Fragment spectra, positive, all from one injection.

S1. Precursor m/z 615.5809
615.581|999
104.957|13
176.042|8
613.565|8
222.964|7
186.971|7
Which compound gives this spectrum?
Reads as inorganic or metal-containing ion. Estimated probability 0.65. Eluted at 9.0 min.

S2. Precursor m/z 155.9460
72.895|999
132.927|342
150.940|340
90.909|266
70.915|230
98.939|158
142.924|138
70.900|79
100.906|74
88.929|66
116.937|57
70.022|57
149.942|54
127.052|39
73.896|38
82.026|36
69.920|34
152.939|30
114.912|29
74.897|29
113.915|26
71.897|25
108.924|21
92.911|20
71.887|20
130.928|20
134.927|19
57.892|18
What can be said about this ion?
Reads as inorganic or metal-containing ion. Estimated probability 0.80. Eluted at 9.5 min.

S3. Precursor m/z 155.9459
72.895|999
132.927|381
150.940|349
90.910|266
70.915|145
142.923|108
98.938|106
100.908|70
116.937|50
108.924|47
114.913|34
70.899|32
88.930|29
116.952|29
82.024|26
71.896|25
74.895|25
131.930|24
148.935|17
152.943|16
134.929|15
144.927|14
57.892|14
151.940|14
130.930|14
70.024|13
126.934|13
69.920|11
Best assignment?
Reads as inorganic or metal-containing ion. Estimated probability 0.80. Eluted at 9.5 min.

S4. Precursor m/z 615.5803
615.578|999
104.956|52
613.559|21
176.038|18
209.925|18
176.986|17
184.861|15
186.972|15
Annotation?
Reads as inorganic or metal-containing ion. Estimated probability 0.80. Eluted at 8.8 min.

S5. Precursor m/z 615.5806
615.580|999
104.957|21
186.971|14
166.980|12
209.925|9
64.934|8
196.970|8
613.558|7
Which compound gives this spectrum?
Reads as inorganic or metal-containing ion. Estimated probability 0.80. Eluted at 9.0 min.

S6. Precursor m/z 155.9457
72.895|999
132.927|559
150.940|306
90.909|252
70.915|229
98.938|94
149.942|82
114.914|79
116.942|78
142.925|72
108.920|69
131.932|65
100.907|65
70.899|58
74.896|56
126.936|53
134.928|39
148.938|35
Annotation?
Reads as inorganic or metal-containing ion. Estimated probability 0.80. Eluted at 9.5 min.

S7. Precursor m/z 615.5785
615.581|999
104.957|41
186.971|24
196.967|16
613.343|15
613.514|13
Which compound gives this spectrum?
Reads as inorganic or metal-containing ion. Estimated probability 0.65. Eluted at 8.8 min.

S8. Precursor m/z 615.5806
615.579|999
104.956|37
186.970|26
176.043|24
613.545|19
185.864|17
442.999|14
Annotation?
Reads as inorganic or metal-containing ion. Estimated probability 0.65. Eluted at 8.9 min.

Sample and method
Organism or sample type: Paenibacillus
MS platform: impact HD
Study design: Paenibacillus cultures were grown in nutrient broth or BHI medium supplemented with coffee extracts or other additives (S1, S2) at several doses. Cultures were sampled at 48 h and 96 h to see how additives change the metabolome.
Material: bacterial culture extract
Time: 96 h
Medium: Nutrient Broth
Treatment: coffee extract
Project: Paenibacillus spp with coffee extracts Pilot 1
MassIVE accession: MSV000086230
